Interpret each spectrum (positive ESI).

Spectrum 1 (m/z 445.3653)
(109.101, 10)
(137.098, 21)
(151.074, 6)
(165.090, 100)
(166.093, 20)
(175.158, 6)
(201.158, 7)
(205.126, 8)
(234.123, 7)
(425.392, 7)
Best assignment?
Assigned ions: 165.090 C10H13O2+, 151.074 C9H11O2+, 109.101 C8H13+. Ion formula probably C29H49O3+. Likely class: Prenol lipids. tR 650 s.

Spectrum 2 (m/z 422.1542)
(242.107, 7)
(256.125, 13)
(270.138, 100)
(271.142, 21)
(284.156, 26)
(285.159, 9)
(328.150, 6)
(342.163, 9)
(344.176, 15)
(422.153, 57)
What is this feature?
Tentatively CC(C)c1nc(N(C)S(C)(=O)=O)nc(-c2ccc(F)cc2)c1C=CC1OCCO1 or a related isomer (C20H24FN3O4S, [M+H]+). tR 509 s.

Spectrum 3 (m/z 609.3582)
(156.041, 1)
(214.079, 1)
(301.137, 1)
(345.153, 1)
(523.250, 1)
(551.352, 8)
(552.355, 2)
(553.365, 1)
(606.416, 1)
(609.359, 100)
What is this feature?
[M+Na]+ of C31H54O10; best candidate, uncertain: CCCCCCCCCc1ccc(OCCOCCOCCOCCOCCOCCOCCOCC(=O)O)cc1. This ion alone may not settle the call. tR 611 s.

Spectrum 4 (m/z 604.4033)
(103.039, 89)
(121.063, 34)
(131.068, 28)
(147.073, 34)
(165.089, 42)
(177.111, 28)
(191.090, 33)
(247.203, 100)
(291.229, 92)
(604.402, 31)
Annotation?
Assigned ions: 291.229 C19H31O2+, 247.203 C17H27O+, 103.039 C4H7O3+. [M+NH4]+ of C31H54O10; best candidate, uncertain: CCCCCCCCCc1ccc(OCCOCCOCCOCCOCCOCCOCCOCC(=O)O)cc1. tR 613 s.
Chance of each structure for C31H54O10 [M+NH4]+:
  CCCCCCCCCc1ccc(OCCOCCOCCOCCOCCOCCOCCOCC(=O)O)cc1: 56%
  CCC(C)CCC(CC)c1ccc(OCCOCCOCCOCCOCCOCCOCCOCC(=O)O)cc1: 6%
  something else: 38%

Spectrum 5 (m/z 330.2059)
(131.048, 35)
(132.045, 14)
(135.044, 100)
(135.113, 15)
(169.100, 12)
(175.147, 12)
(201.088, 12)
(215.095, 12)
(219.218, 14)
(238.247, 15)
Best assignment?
Fragment formulas: 135.044 C8H7O2+, 132.045 C8H6NO+, 131.048 C9H7O+. Ion formula probably C20H28NO3+. tR 549 s.
Chance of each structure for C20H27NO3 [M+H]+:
  Piperamide-C9:1, O=C(CCCCCCC=Cc1ccc2c(c1)OCO2)N1CCCC1: 21%
  Retrofractamide C, CC(C)CNC(=O)C=CCCCCC=Cc1ccc2c(c1)OCO2: 6%
  something else: 73%

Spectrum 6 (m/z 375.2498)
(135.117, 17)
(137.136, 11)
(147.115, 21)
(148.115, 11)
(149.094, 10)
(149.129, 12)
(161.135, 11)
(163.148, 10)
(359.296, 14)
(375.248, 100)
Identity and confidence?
Ion formula probably C23H35O4+. A better scan would help confirm this. tR 603 s.

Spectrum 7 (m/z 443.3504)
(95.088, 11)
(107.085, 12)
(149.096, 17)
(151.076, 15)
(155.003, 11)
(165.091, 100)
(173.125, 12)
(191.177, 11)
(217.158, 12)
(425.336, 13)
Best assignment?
Losses from the precursor: H2O to 425.336. Assigned ions: 425.336 C29H45O2+, 217.158 C15H21O+, 165.091 C10H13O2+, 151.076 C9H11O2+, 149.096 C10H13O+, 107.085 C8H11+. Ion formula probably C29H47O3+. tR 548 s.
Chance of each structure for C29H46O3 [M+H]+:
  CC(C)=CCCC(C)=CCCC(C)=CCCC(C)(O)CCc1c(C)c(O)c(C)c(C)c1O: 21%
  CCC(C)=CCCC(C)=CCCC(C)=CCC(C)(O)CCc1c(C)c(O)c(C)c(C)c1O: 7%
  CC(C)=CCCC(C)=CCCC(C)=CCCC(C)(O)CCc1c(C)c(C)c(O)c(O)c1C: 5%
  something else: 67%

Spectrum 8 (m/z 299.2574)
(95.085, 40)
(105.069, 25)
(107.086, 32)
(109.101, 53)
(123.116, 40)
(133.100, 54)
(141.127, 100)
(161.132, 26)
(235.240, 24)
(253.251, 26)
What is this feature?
Losses from the precursor: CH2O2 to 253.251, CH2O2 + H2O to 235.240. Assigned ions: 141.127 C9H17O+, 133.100 C10H13+, 123.116 C9H15+, 109.101 C8H13+. [M+H]+ of C18H34O3; best candidate, uncertain: 10-Oxooctadecanoic acid, CCCCCCCCC(=O)CCCCCCCCC(=O)O. Likely class: Fatty Acyls. tR 642 s.
Chance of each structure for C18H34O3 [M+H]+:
  10-Oxooctadecanoic acid, CCCCCCCCC(=O)CCCCCCCCC(=O)O: 63%
  FA 18:1+1O, CCCCCCCCC1OC1CCCCCCCC(=O)O: 4%
  something else: 33%

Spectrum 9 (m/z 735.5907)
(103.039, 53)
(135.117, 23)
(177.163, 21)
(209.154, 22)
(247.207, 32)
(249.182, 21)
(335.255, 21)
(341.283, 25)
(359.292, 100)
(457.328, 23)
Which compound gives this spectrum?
Main product ions: 457.328 C29H45O4+, 359.292 C24H39O2+, 341.283 C24H37O+, 247.207 C17H27O+, 135.117 C10H15+, 103.039 C4H7O3+. Ion formula probably C48H79O5+. tR 604 s.

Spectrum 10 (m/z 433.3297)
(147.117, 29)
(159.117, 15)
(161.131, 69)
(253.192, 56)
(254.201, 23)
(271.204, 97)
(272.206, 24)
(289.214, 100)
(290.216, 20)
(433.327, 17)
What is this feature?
Fragment formulas: 289.214 C19H29O2+, 271.204 C19H27O+, 161.131 C12H17+, 159.117 C12H15+, 147.117 C11H15+. [M+H]+ of C27H44O4; probably Chlorogenin, CC1CCC2(OC1)OC1CC3C4CC(O)C5CC(O)CCC5(C)C4CCC3(C)C1C2C or a near isomer. Likely class: Prenol lipids. tR 596 s.
Chance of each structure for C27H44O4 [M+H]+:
  Gitogenin, CC1CCC2(OC1)OC1CC3C4CCC5CC(O)C(O)CC5(C)C4CCC3(C)C1C2C: 30%
  5beta-spirostan-1beta,3alpha-diol, CC1CCC2(OC1)OC1CC3C4CCC5CC(O)CC(O)C5(C)C4CCC3(C)C1C2C: 9%
  Digalogenin, CC1CCC2(OC1)OC1C(O)C3C4CCC5CC(O)CCC5(C)C4CCC3(C)C1C2C: 8%
  CC1CCC2(OC1)OC1CC3C4CCC5C(O)C(O)CCC5(C)C4CCC3(C)C1C2C: 7%
  Chlorogenin, CC1CCC2(OC1)OC1CC3C4CC(O)C5CC(O)CCC5(C)C4CCC3(C)C1C2C: 6%
  something else: 40%

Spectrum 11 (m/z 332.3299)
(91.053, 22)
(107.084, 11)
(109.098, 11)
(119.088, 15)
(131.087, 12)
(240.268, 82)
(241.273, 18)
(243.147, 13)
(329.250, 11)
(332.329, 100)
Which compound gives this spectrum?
Fragments: 240.268 C16H34N+, 107.084 C8H11+, 91.053 C7H7+. Tentatively Benzyl-dimethyl-tetradecylammonium, CCCCCCCCCCCCCC[N+](C)(C)Cc1ccccc1 or a related isomer (C23H42N, [M]+). tR 582 s.

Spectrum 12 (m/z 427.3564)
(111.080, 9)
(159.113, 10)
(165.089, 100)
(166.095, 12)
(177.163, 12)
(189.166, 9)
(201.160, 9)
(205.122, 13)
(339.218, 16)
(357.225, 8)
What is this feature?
Main product ions: 205.122 C13H17O2+, 177.163 C13H21+, 165.089 C10H13O2+. Ion formula probably C29H47O2+. tR 629 s.
Chance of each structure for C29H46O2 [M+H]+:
  Cc1c(C)c2c(c(C)c1O)CCC(C)(CCCC(C)CC=CC(C)C=CCC(C)C)O2: 14%
  CC(C)=CCCC(C)=CCCC(C)CCCC1(C)CCc2c(C)c(O)c(C)c(C)c2O1: 4%
  something else: 82%

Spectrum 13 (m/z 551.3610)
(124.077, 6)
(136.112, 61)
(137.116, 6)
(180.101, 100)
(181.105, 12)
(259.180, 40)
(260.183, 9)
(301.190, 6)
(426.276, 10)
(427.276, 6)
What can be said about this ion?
By mass alone: 136.112 C9H14N+, 124.077 C7H10NO+. No formula scored well. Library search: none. tR 498 s.

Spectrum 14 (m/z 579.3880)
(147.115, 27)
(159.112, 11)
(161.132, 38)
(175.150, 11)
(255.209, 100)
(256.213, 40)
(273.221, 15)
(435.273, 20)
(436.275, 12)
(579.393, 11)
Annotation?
Main product ions: 255.209 C19H27+, 161.132 C12H17+, 147.115 C11H15+. [M+H]+ of C33H54O8; probably Timosaponin a1, CC1CCC2(OC1)OC1CC3C4CCC5CC(OC6OC(CO)C(O)C(O)C6O)CCC5(C)C4CCC3(C)C1C2C or a near isomer. tR 519 s.
Chance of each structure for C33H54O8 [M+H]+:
  Timosaponin a1, CC1CCC2(OC1)OC1CC3C4CCC5CC(OC6OC(CO)C(O)C(O)C6O)CCC5(C)C4CCC3(C)C1C2C: 23%
  CC1CCC2(OC1)OC1CC3C4CCC5CC(OC(O)C(O)=C(O)C(O)CCO)CCC5(C)C4CCC3(C)C1C2C: 4%
  something else: 73%

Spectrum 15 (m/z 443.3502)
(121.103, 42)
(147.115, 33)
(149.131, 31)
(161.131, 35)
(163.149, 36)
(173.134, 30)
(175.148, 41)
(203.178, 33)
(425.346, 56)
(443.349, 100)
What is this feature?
Fragments: 175.148 C13H19+, 163.149 C12H19+. Ion formula probably C29H47O3+. tR 560 s.

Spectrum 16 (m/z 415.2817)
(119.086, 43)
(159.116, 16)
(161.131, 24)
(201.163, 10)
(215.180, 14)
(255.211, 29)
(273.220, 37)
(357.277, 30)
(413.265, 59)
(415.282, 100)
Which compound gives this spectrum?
Assigned ions: 255.211 C19H27+, 119.086 C9H11+. Ion formula probably C24H40NaO4+. Likely class: Steroids and steroid derivatives. tR 506 s.
Chance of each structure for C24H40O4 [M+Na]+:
  Deoxycholic acid, CC(CCC(=O)O)C1CCC2C3CCC4CC(O)CCC4(C)C3CC(O)C12C: 7%
  ChenoDeoxyCholic acid, CC(CCC(=O)O)C1CCC2C3C(O)CC4CC(O)CCC4(C)C3CCC12C: 4%
  something else: 89%

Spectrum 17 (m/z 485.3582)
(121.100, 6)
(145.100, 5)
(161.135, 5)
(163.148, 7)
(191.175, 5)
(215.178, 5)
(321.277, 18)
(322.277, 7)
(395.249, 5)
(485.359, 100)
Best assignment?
Ion formula probably C31H49O4+. A better scan would help confirm this. tR 634 s.

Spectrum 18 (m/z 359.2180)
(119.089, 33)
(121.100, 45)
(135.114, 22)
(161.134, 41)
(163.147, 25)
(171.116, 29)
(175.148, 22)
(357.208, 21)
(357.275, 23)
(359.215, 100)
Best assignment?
Fragment formulas: 175.148 C13H19+, 171.116 C13H15+. Ion formula probably C20H32NaO4+. tR 547 s.

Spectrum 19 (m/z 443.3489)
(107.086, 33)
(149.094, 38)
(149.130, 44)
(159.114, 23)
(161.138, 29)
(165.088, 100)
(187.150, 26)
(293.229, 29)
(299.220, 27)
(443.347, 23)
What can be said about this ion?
Ion formula probably C29H47O3+. A better scan would help confirm this. Some main peaks are unassigned, so the spectrum may be mixed. tR 550 s.

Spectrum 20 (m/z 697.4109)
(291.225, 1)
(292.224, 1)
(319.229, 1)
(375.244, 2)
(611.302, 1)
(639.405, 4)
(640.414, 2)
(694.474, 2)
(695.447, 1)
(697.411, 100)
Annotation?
The ion is C35H62NaO12+. This ion alone may not settle the call. tR 607 s.

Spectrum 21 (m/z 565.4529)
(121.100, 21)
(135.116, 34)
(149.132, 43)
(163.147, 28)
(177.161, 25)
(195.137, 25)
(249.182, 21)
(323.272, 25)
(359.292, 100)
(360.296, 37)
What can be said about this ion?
Tentative formulas, best first: C33H61N2O5+ 0.09. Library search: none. tR 601 s.

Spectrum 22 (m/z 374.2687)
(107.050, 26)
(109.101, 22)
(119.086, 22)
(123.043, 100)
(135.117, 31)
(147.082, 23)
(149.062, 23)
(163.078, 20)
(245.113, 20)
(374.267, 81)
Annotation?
Assigned ions: 135.117 C10H15+, 123.043 C7H7O2+. Ion formula probably C23H36NO3+. tR 555 s.

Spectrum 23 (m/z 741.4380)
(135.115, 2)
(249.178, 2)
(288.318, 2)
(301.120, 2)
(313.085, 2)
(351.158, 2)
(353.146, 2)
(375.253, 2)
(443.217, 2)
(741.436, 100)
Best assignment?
Ion formula probably C37H66NaO13+. This ion alone may not settle the call. tR 606 s.

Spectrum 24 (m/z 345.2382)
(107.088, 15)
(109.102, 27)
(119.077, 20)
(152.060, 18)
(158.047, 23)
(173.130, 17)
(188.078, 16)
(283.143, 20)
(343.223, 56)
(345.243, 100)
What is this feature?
Ion formula probably C22H33O3+. A better scan would help confirm this. Some main peaks are unassigned, so the spectrum may be mixed. tR 566 s.

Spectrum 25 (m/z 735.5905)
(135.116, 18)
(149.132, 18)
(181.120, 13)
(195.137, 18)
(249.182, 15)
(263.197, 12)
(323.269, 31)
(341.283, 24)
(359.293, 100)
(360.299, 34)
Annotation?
Main product ions: 359.293 C24H39O2+, 341.283 C24H37O+, 323.269 C24H35+, 195.137 C12H19O2+, 149.132 C11H17+, 135.116 C10H15+. Tentatively CC(CCC(=O)OC1CCC2(C)C(CCC3C2CCC2(C)C(C(C)CCC(=O)O)CCC32)C1)C1CCC2C3CCC4CC(O)CCC4(C)C3CCC12C or a related isomer (C48H78O5, [M+H]+). tR 599 s.
Chance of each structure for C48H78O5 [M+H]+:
  CC(CCC(=O)OC1CCC2(C)C(CCC3C2CCC2(C)C(C(C)CCC(=O)O)CCC32)C1)C1CCC2C3CCC4CC(O)CCC4(C)C3CCC12C: 25%
  CC(CCC(=O)OC(=O)CCC(C)C1CCC2C3CCC4CC(O)CCC4(C)C3CCC12C)C1CCC2C3CCC4CC(O)CCC4(C)C3CCC12C: 4%
  something else: 71%

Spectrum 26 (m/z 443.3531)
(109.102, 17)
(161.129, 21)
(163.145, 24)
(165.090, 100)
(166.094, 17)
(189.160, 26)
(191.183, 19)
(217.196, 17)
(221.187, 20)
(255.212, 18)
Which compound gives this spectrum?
Ion formula probably C29H47O3+. A better scan would help confirm this. tR 535 s.
Chance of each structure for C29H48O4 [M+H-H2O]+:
  13'-carboxy-alpha-tocopherol, Cc1c(C)c2c(c(C)c1O)CCC(C)(CCCC(C)CCCC(C)CCCC(C)C(=O)O)O2: 16%
  something else: 84%

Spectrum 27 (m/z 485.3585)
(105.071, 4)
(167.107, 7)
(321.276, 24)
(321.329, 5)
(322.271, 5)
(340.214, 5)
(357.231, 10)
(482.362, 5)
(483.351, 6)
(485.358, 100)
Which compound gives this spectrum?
Ion formula probably C31H49O4+. A better scan would help confirm this. tR 629 s.

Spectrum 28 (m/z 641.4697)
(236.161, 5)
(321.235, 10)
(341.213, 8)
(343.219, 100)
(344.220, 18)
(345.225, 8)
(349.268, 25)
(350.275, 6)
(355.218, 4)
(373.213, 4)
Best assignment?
Ion formula probably C38H66NaO6+. tR 643 s.

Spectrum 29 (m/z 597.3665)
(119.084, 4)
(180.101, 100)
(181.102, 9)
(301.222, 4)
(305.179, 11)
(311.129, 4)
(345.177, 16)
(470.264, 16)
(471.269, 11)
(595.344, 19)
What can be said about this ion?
Tentatively Stercobilinogen, CCC1C(=O)NC(Cc2[nH]c(Cc3[nH]c(CC4NC(=O)C(C)C4CC)c(C)c3CCC(=O)O)c(CCC(=O)O)c2C)C1C or a related isomer (C33H48N4O6, [M+H]+). Likely class: Tetrapyrroles and derivatives. tR 499 s.
Chance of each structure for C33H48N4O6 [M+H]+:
  Stercobilinogen, CCC1C(=O)NC(Cc2[nH]c(Cc3[nH]c(CC4NC(=O)C(C)C4CC)c(C)c3CCC(=O)O)c(CCC(=O)O)c2C)C1C: 41%
  something else: 59%

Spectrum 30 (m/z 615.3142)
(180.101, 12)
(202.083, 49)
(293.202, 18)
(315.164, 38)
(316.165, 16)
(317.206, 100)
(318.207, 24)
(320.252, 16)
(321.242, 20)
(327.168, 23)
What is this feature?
Ion C33H44N4NaO6+, likely [M+Na]+ of C33H44N4O6; structure open. Likely class: Tetrapyrroles and derivatives. A better scan would help confirm this. tR 583 s.
Chance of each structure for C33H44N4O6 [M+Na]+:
  Urobilinogen, CCC1=C(C)C(Cc2[nH]c(Cc3[nH]c(CC4NC(=O)C(C)=C4CC)c(C)c3CCC(=O)O)c(CCC(=O)O)c2C)NC1=O: 45%
  CCC1=C(C)C(Cc2[nH]c(Cc3[nH]c(CC4NC(=O)C(CC)=C4C)c(C)c3CCC(=O)O)c(CCC(=O)O)c2C)NC1=O: 13%
  something else: 42%

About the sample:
Listed for the study as a whole: Homo sapiens, Rattus norvegicus
Acquired on: maXis
Preparation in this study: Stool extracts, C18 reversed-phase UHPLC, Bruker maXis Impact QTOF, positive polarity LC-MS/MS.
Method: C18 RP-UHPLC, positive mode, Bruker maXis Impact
Material: stool
Dataset: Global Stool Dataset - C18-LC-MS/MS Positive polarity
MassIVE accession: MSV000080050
